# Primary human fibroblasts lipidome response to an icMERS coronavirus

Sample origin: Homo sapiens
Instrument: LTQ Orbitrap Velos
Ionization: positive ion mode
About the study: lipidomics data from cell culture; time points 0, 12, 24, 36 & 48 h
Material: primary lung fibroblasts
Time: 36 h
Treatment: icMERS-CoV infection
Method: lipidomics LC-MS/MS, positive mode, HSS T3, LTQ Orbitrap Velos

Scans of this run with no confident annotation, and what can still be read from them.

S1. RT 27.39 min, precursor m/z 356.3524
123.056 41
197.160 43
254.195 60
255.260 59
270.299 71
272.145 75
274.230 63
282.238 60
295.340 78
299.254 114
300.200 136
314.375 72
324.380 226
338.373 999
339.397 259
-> Best ion formula, uncertain: C22H46NO2+. Much of the strong signal is not assigned to this ion.

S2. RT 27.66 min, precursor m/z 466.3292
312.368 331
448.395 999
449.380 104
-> Best ion formula, uncertain: C23H49NO6P+. Much of the strong signal is not assigned to this ion.

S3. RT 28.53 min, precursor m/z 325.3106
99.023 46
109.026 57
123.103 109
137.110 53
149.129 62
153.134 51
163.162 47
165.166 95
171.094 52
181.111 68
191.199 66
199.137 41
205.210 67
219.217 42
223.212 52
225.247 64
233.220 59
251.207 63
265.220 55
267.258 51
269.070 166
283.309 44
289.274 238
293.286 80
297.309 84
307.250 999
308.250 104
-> Composition C21H41O2+; not identified further. This scan alone may not settle the call. Much of the strong signal is not assigned to this ion.

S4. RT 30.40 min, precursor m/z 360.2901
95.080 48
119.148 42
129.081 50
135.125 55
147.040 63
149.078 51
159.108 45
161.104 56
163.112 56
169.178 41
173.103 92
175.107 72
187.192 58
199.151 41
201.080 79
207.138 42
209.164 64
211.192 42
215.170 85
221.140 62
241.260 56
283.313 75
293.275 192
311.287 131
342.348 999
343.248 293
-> Best ion formula, uncertain: C23H38NO2+. This scan alone may not settle the call. Much of the strong signal is not assigned to this ion.

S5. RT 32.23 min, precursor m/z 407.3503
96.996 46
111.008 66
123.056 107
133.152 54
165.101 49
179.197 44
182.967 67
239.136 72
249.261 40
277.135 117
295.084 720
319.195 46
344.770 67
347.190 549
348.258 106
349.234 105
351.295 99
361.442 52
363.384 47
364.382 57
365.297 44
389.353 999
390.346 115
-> Small ions: 123.056 C6H7N2O+, 111.008 C5H3O3+. Formula: undetermined. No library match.

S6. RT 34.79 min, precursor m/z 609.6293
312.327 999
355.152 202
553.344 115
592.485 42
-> Ranked ion formulas (unconfirmed): C39H81N2O2+ (score 0.25, explains 30%). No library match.

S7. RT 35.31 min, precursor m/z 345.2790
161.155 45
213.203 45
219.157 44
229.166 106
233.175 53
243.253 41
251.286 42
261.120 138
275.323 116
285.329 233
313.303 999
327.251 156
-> Composition C23H37O2+; not identified further. This scan alone may not settle the call. Much of the strong signal is not assigned to this ion.

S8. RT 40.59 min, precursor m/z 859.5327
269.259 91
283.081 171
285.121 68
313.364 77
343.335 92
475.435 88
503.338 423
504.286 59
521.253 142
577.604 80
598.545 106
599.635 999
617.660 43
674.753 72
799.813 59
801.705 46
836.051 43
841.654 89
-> Best ion formula, uncertain: C50H76NaO10+. Much of the strong signal is not assigned to this ion.

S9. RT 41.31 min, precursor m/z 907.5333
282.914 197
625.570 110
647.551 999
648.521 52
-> Ion C47H81NaO13P+, likely [M+Na]+ of C47H81O13P; structure open. Likely class: Glycerophospholipids. This scan alone may not settle the call.

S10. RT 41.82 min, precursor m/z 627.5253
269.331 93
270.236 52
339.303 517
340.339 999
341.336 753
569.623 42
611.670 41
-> Best ion formula, uncertain: C41H69O4+. What was isolated is the M+2 isotope of that ion.

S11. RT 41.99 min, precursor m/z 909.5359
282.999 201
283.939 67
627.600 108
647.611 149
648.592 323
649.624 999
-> Best ion formula, uncertain: C47H81NaO13P+. What was isolated is the M+2 isotope of that ion.

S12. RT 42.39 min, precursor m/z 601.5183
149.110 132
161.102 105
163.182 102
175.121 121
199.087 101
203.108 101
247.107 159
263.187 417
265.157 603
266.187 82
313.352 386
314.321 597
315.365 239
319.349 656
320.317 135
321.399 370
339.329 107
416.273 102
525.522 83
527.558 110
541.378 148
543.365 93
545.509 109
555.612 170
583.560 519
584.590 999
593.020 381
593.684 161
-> Best ion formula, uncertain: C39H69O4+. Much of the strong signal is not assigned to this ion.

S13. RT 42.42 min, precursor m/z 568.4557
123.117 204 C9H15+
311.295 106 C20H39O2+
368.352 999 C23H46NO2+
394.368 52 C25H48NO2+ (loss of C8H14O4)
568.457 234 C33H62NO6+ (precursor)
-> Ion C33H62NO6+, likely [M+H]+ of C33H61NO6; structure open.
Candidates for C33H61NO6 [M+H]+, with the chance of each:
  CCCCCCCCCCCCCCCCCC(=O)OCCN1C(C)(C)CC(OC(=O)CCC(=O)O)CC1(C)C (in silico) (0.21)
  not listed (0.79)

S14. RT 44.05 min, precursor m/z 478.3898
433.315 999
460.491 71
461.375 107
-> Best ion formula, uncertain: C29H52NO4+. This scan alone may not settle the call.

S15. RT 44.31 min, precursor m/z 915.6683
110.970 40 C2NaO4+
213.184 44 C13H25O2+
271.017 134
283.018 60
298.676 45
469.329 999 C28H46NaO4+
661.899 43
-> Best ion formula, uncertain: C56H92NaO8+.
